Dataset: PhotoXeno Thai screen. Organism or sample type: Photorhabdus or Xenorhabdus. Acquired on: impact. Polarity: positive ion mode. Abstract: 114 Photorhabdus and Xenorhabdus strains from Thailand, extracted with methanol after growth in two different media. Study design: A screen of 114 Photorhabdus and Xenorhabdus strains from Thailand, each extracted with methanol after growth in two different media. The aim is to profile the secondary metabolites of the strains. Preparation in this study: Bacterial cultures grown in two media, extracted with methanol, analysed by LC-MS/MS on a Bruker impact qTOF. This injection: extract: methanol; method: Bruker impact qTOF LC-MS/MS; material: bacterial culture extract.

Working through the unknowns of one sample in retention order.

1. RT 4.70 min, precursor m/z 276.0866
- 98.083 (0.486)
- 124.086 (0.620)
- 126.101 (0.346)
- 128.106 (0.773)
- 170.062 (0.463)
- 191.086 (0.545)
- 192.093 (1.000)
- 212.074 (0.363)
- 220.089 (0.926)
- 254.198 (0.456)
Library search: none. No confident formula.

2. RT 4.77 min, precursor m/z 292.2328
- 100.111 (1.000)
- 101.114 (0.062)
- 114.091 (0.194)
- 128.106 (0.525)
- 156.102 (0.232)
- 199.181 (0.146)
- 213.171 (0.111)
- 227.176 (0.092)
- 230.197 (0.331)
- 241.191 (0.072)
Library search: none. No confident formula. Fragments with one fitting formula: 100.111 C6H14N+.

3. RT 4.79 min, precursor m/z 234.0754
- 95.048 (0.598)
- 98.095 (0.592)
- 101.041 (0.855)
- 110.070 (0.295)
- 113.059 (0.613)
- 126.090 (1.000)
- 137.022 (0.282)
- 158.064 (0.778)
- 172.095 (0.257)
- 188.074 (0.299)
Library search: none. Tentative formulas, best first: C9H16NO4S+ (score 0.41, explains 90%). Fragments with one fitting formula: 98.095 C6H12N+.
